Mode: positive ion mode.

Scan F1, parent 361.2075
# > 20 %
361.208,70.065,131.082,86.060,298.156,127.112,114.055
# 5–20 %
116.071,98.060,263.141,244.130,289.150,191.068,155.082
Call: Fragments with one fitting formula: 116.071 C5H10NO2+, 86.060 C4H8NO+, 70.065 C4H8N+. Formula candidates: C15H29N4O6+ 0.09. Observed at 4.5 min.

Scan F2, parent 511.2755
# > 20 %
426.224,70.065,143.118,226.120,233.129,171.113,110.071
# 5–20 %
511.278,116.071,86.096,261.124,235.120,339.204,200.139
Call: Fragments with one fitting formula: 116.071 C5H10NO2+, 86.096 C5H12N+, 70.065 C4H8N+. Observed at 4.6 min.

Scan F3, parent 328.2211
# > 20 %
116.070 [C5H10NO2+],70.065 [C4H8N+],86.096 [C5H12N+],213.159 [C11H21N2O2+],185.165 [C10H21N2O+],229.155 [C11H21N2O3+ (C5H9NO lost)],328.223 [C16H30N3O4+ precursor],72.080 [C4H10N+]
# 5–20 %
211.143 [C11H19N2O2+],244.130 [C10H18N3O4+ (C6H12 lost)],197.128 [C10H17N2O2+]
# ≤ 5 %
110.071
Call: [M+H]+ of C16H29N3O4; a weak lead is Leu-Val-Pro, CC(C)CC(N)C(=O)NC(C(=O)N1CCCC1C(=O)O)C(C)C or something close to it. Class: Carboxylic acids and derivatives. Confidence 0.52. Observed at 1.0 min.
Structure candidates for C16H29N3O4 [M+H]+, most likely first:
  Ile-Val-Pro, CCC(C)C(N)C(=O)NC(C(=O)N1CCCC1C(=O)O)C(C)C 0.10
  Val-Ile-Pro, CCC(C)C(NC(=O)C(N)C(C)C)C(=O)N1CCCC1C(=O)O 0.08
  Leu-Val-Pro, CC(C)CC(N)C(=O)NC(C(=O)N1CCCC1C(=O)O)C(C)C 0.06
  Val-Leu-Pro, CC(C)CC(NC(=O)C(N)C(C)C)C(=O)N1CCCC1C(=O)O 0.04
  none of these 0.72

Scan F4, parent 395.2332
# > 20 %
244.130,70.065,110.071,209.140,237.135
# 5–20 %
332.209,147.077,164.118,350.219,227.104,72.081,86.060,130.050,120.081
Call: Fragments with one fitting formula: 86.060 C4H8NO+, 72.081 C4H10N+, 70.065 C4H8N+. Observed at 3.9 min.

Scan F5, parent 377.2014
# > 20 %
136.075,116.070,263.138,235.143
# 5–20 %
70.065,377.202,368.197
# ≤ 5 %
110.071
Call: Fragments with one fitting formula: 116.070 C5H10NO2+, 70.065 C4H8N+. Observed at 1.5 min.

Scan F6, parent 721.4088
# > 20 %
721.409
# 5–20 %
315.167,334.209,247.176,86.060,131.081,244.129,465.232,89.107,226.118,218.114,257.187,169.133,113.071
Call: Fragments with one fitting formula: 89.107 C4H13N2+, 86.060 C4H8NO+. Observed at 4.6 min.

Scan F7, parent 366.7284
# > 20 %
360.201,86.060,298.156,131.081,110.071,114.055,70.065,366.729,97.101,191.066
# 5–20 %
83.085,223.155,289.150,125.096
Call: Fragments with one fitting formula: 97.101 C7H13+, 86.060 C4H8NO+, 83.085 C6H11+, 70.065 C4H8N+. Observed at 3.0 min.

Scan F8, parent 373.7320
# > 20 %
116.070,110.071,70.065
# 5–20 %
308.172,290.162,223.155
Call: Fragments with one fitting formula: 116.070 C5H10NO2+, 70.065 C4H8N+. Observed at 5.7 min.

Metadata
Species: Burkholderia cenocepacia
Mass spectrometer: impact II
Preparation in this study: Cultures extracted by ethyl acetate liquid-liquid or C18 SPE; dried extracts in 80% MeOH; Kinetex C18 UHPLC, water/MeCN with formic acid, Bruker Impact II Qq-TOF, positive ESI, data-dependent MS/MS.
Sample metadata: treatment: vehicle (DMSO); time: 24 h; extract: C18 solid-phase extraction; strain: K56-2; medium: LB
Study: Burkholderia trimethoprim SCFM2vsLB
